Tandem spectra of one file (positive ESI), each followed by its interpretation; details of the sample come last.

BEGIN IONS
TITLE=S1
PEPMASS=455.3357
115.037 12 C3H8NaO3+
357.228 5 C17H34NaO6+ loss of C7H14
455.336 100 C24H48NaO6+ precursor
END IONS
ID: C24H48NaO6+; most likely C24H48O6 as [M+Na]+. No structure assigned. Class: Fatty Acyls. Confidence 0.91. Retention time: 7.3 min.

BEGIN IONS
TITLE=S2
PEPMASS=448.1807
135.080 12 C9H11O+
141.000 9 C6H5O2S+
149.096 7 C10H13O+
155.017 6 C7H7O2S+
163.076 85 C10H11O2+
164.083 42
165.090 16 C10H13O2+
177.091 18 C11H13O2+
180.103 7 C10H14NO2+
181.111 7
197.063 100 C10H13O2S+
198.067 12
206.118 84 C12H16NO2+
207.122 13
211.081 6 C11H15O2S+
252.123 9 C13H18NO4+ loss of C10H12O2S
392.117 10 C19H22NO6S+ loss of C4H8
448.181 22 C23H30NO6S+ precursor
END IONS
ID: C23H30NO6S+; most likely C23H29NO6S as [M+H]+. No structure assigned. Confidence 0.78. Retention time: 5.9 min.

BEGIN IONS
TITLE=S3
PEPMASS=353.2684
81.071 36 C6H9+
93.070 35 C7H9+
95.086 54 C7H11+
107.086 59 C8H11+
109.102 47 C8H13+
119.085 21 C9H11+
121.101 36 C9H13+
123.117 20 C9H15+
131.086 36 C10H11+
133.102 30 C10H13+
135.117 56 C10H15+
145.101 29 C11H13+
147.117 21 C11H15+
149.132 43 C11H17+
159.117 29 C12H15+ loss of C9H22O4
173.133 19 C13H17+ loss of C8H20O4
261.222 79 C18H29O+ loss of C3H8O3
353.268 100 C21H37O4+ precursor
END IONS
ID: Tentatively the lipid MG 18:3 (C21H36O4, [M+H]+). Confidence 0.57. Retention time: 7.2 min.

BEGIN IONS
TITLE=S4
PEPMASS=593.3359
124.076 4 C7H10NO+
180.103 100 C10H14NO2+
181.106 11
303.171 35 C17H23N2O3+
304.175 6
305.187 4 C17H25N2O3+
345.182 5 C19H25N2O4+
470.267 8
END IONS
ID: [M+H]+ of C33H44N4O6; best candidate, uncertain: Urobilinogen, CCC1=C(C)C(Cc2[nH]c(Cc3[nH]c(CC4NC(=O)C(C)=C4CC)c(C)c3CCC(=O)O)c(CCC(=O)O)c2C)NC1=O. Confidence 0.65. Retention time: 5.4 min.
Chance of each structure for C33H44N4O6 [M+H]+: Urobilinogen, CCC1=C(C)C(Cc2[nH]c(Cc3[nH]c(CC4NC(=O)C(C)=C4CC)c(C)c3CCC(=O)O)c(CCC(=O)O)c2C)NC1=O, p=0.65; CCC1=C(C)C(Cc2[nH]c(Cc3[nH]c(CC4NC(=O)C(CC)=C4C)c(C)c3CCC(=O)O)c(CCC(=O)O)c2C)NC1=O, p=0.06; other, p=0.29

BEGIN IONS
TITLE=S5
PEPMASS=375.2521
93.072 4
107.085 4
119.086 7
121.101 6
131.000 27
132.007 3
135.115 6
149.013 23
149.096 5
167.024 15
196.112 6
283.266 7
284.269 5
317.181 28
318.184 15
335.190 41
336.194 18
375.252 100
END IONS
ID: Fragments with one fitting formula: 119.086 C9H11+. Retention time: 7.2 min.

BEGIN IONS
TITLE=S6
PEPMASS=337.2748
67.055 26 C5H7+
79.055 22 C6H7+
81.070 78 C6H9+
83.086 14 C6H11+
91.055 25 C7H7+
93.070 31 C7H9+
95.086 100 C7H11+
105.070 25 C8H9+
107.086 25 C8H11+
109.101 51 C8H13+
119.086 24 C9H11+
121.101 17 C9H13+
123.117 18 C9H15+
133.101 29 C10H13+
135.117 15 C10H15+
147.117 22 C11H15+ loss of C10H22O3
161.133 12 C12H17+ loss of C9H20O3
337.274 84 C21H37O3+ precursor
END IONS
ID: Tentatively the lipid MG 18:2 (C21H38O4, [M+H-H2O]+). Confidence 0.58. Retention time: 7.6 min.

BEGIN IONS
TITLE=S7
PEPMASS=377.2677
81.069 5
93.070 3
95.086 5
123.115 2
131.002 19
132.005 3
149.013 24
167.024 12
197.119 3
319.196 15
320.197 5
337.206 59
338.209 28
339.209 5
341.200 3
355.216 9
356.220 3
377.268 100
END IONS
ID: Ion formula C21H38NaO4+; adduct and structure open. This ion alone may not settle the call. Much of the strong signal is not assigned to this ion. Retention time: 7.7 min.

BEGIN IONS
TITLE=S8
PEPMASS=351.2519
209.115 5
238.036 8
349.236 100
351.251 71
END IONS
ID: Ion formula probably C19H36NaO4+. A better scan would help confirm this. Retention time: 6.8 min.

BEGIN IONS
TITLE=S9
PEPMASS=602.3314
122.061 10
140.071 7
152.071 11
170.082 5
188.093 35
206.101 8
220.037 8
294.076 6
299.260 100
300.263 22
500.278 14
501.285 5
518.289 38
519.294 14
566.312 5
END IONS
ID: Ranked ion formulas (unconfirmed): C28H48N3O11+, score 0.22. Retention time: 6.0 min.

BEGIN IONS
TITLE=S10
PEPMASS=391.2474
79.055 4 C6H7+
81.071 5 C6H9+
95.086 14 C7H11+
97.102 3 C7H13+
107.085 4 C8H11+
109.103 4 C8H13+
119.086 3 C9H11+
123.117 4 C9H15+
133.105 4
147.116 4
149.132 3 C11H17+
151.148 3 C11H19+
161.134 5 C12H17+
163.150 4
245.226 10
263.238 11 C18H31O+ loss of C3H5NaO4
337.273 5
391.247 100 C21H36NaO5+ precursor
END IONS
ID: Tentatively the lipid MG 18:3;O (C21H36O5, [M+Na]+). This ion alone may not settle the call. Confidence 0.68. Retention time: 6.4 min.

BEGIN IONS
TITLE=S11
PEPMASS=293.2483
67.056 17 C5H7+
79.055 18 C6H7+
81.071 78 C6H9+
93.071 30 C7H9+
95.086 100 C7H11+ loss of C12H22O2
96.089 12
107.086 22 C8H11+ loss of C11H22O2
109.102 65 C8H13+ loss of C11H20O2
119.086 12 C9H11+ loss of C10H22O2
121.100 21 C9H13+ loss of C10H20O2
123.117 12 C9H15+ loss of C10H18O2
131.086 21 C10H11+ loss of C9H22O2
133.100 11 C10H13+ loss of C9H20O2
135.115 17
137.134 12 C10H17+ loss of C9H16O2
147.117 13 C11H15+ loss of C8H18O2
149.133 10 C11H17+ loss of C8H16O2
173.131 14
END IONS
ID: Tentatively the lipid FA 18:3 methyl ester (C19H32O2, [M+H]+). Confidence 0.52. Retention time: 7.5 min.

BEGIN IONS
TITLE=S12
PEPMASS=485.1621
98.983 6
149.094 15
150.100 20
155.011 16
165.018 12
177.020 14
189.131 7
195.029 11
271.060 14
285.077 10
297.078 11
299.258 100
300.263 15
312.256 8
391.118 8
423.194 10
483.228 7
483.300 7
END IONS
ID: Ion formula C29H25O7+; adduct and structure open. A better scan would help confirm this. Much of the strong signal is not assigned to this ion. Retention time: 6.1 min.

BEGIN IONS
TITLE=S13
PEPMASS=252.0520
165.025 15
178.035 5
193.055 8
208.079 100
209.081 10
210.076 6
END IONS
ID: Ranked ion formulas (unconfirmed): C12H14NOS2+, score 0.89. Top candidate: [M+H]+ of C12H13NOS2. Retention time: 6.6 min.

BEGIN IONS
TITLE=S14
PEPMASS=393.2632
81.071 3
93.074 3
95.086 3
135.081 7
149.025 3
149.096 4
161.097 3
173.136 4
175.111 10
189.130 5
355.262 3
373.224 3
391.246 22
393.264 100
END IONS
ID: Ion formula probably C21H38NaO5+. A better scan would help confirm this. Retention time: 6.1 min.

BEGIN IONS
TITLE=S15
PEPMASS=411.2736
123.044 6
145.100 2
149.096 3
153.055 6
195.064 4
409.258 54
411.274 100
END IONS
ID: Ranked ion formulas (unconfirmed): C23H39O6+, score 0.39. Retention time: 5.5 min.

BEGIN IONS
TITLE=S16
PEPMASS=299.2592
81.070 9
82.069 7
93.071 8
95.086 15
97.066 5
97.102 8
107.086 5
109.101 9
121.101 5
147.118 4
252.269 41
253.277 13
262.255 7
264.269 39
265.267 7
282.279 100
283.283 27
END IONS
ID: Fragments with one fitting formula: 109.101 C8H13+, 97.102 C7H13+, 97.066 C6H9O+, 95.086 C7H11+, 93.071 C7H9+. Retention time: 6.2 min.

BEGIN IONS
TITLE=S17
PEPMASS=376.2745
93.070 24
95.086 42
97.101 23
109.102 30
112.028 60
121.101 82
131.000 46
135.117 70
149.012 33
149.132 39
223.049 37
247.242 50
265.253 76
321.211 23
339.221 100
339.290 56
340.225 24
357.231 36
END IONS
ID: Fragments with one fitting formula: 109.102 C8H13+, 97.101 C7H13+, 95.086 C7H11+, 93.070 C7H9+. Retention time: 8.0 min.

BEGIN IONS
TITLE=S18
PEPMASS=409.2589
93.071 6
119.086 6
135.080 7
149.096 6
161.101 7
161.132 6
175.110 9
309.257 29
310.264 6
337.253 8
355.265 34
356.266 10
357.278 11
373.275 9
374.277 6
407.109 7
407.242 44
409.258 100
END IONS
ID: Fragments with one fitting formula: 119.086 C9H11+, 93.071 C7H9+. Retention time: 5.6 min.

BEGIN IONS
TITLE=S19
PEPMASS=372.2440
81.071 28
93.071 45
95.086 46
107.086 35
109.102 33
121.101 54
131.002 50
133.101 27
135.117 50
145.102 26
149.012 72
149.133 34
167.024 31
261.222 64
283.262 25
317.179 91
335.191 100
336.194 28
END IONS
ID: Fragments with one fitting formula: 149.133 C11H17+, 145.102 C11H13+, 135.117 C10H15+, 109.102 C8H13+, 107.086 C8H11+, 95.086 C7H11+, 93.071 C7H9+, 81.071 C6H9+. Retention time: 7.2 min.

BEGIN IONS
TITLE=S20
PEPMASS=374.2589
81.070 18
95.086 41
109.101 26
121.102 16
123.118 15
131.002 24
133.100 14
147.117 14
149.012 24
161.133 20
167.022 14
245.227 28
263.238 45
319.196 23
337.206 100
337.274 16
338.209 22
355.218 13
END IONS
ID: Fragments with one fitting formula: 161.133 C12H17+, 123.118 C9H15+, 121.102 C9H13+, 95.086 C7H11+, 81.070 C6H9+. Retention time: 7.6 min.

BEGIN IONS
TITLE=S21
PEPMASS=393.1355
81.071 9 C6H9+
95.087 9 C7H11+
107.050 52 C7H7O+
108.054 10
135.117 10
147.117 9 C11H15+
153.054 19 C8H9O3+
155.144 12
177.055 23 C10H9O3+
179.035 31 C9H7O4+
183.065 23 C9H11O4+
195.066 100 C10H11O4+ loss of C13H10O2
197.047 9
287.097 9
289.108 11 C16H17O5+ loss of C7H4O
301.108 28 C17H17O5+ loss of C6H4O
355.269 16
391.250 15
END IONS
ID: Ion formula probably C23H21O6+. Confidence 0.54. Retention time: 5.8 min.

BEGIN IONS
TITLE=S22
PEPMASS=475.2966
147.116 7 C11H15+
251.048 98
252.054 9
307.110 100 C16H20O4P+ loss of C12H24
308.114 20
363.173 88 C20H28O4P+ loss of C8H16
364.176 26
END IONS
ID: [M+H]+ of C28H43O4P; best candidate, uncertain: bis(2,4-ditert-butylphenyl) hydrogen phosphate, CC(C)(C)c1ccc(OP(=O)(O)Oc2ccc(C(C)(C)C)cc2C(C)(C)C)c(C(C)(C)C)c1. Confidence 0.57. Retention time: 7.9 min.
Chance of each structure for C28H43O4P [M+H]+: bis(2,4-ditert-butylphenyl) hydrogen phosphate, CC(C)(C)c1ccc(OP(=O)(O)Oc2ccc(C(C)(C)C)cc2C(C)(C)C)c(C(C)(C)C)c1, p=0.57; other, p=0.43

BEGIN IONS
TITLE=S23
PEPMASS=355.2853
81.071 60 C6H9+
93.070 30 C7H9+
95.086 100 C7H11+
107.086 28 C8H11+
109.101 77 C8H13+
119.086 28 C9H11+
121.101 40 C9H13+
123.117 42 C9H15+
133.101 46 C10H13+
135.116 28 C10H15+
147.117 39 C11H15+
149.133 27 C11H17+
161.132 38 C12H17+ loss of C9H22O4
163.148 28 C12H19+ loss of C9H20O4
175.148 28 C13H19+ loss of C8H20O4
245.226 60 C18H29+ loss of C3H10O4
263.237 94 C18H31O+ loss of C3H8O3
337.275 25 C21H37O3+ loss of H2O
END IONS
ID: C21H39O4+; most likely C21H38O4 as [M+H]+. No structure assigned. Confidence 0.96. Retention time: 7.6 min.

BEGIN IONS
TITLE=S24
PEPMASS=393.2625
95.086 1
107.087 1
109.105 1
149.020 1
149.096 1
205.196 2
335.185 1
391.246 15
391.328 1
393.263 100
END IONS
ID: Ion formula probably C21H38NaO5+. Retention time: 6.6 min.

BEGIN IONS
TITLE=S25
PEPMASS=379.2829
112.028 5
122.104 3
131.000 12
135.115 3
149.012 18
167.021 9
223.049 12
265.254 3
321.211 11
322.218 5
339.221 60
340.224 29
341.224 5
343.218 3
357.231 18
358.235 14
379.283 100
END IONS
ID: Ion formula C21H40NaO4+; adduct and structure open. This ion alone may not settle the call. Much of the strong signal is not assigned to this ion. Retention time: 8.1 min.

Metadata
Species: Mus musculus
Mass spectrometer: impact
Preparation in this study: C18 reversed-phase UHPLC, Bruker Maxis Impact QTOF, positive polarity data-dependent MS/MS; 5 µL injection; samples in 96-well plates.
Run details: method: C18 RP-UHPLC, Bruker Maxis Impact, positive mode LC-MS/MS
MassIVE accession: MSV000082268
